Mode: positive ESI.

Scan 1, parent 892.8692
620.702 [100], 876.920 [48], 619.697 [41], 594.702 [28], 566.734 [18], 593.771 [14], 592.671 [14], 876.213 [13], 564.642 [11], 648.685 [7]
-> Best ion formula, uncertain: C57H114NO5+. A better scan would help confirm this. Retention time: 4408 s.

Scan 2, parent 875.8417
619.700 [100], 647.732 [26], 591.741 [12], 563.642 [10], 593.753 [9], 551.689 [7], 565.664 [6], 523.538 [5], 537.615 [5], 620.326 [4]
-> Composition C57H111O5+; not identified further. A better scan would help confirm this. Retention time: 4415 s.

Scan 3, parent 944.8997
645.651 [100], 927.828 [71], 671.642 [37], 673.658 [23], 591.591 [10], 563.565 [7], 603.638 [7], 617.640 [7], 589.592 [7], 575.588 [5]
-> Best ion formula, uncertain: C61H118NO5+. A better scan would help confirm this. Retention time: 4410 s.

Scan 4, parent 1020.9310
1003.910 [100] = C67H119O5+ loss of NH3, 673.797 [55], 721.673 [17] = C46H89O5+, 653.705 [7], 651.630 [6] = C42H83O4+, 738.683 [5], 311.232 [4], 736.800 [3]
-> Best ion formula, uncertain: C67H122NO5+. Retention time: 4407 s.

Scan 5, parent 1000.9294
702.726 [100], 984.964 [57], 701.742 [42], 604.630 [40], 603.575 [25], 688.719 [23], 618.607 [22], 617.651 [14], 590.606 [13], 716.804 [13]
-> Best ion formula, uncertain: C64H122NO6+. A better scan would help confirm this. Retention time: 4404 s.

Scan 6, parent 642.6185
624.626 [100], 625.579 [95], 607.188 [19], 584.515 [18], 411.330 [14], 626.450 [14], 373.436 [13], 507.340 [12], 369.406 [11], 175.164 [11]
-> Best ion formula, uncertain: C43H80NO2+. Retention time: 4402 s.

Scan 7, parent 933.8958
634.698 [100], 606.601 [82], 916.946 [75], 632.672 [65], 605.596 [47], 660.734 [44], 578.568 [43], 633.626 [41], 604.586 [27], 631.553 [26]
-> Best ion formula, uncertain: C59H117N2O5+. A better scan would help confirm this. Retention time: 4415 s.

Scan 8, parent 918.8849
645.653 [100] = C44H85O2+, 619.651 [73], 901.884 [68], 563.576 [20] = C38H75O2+, 591.611 [14], 673.706 [11], 647.683 [10], 577.562 [7], 659.756 [4], 900.626 [3]
-> Likely formula C59H115NO5 ([M+H]+, ion C59H116NO5+). Estimated probability 0.71. Retention time: 4408 s.

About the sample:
Organism or sample type: Homo sapiens
MS platform: LTQ Orbitrap Velos
Method: lipidomics, positive mode
Time: 0 hours
Material: Calu-3 2B4 cells
Treatment: MERS-CoV delta16 mutant infection
Project: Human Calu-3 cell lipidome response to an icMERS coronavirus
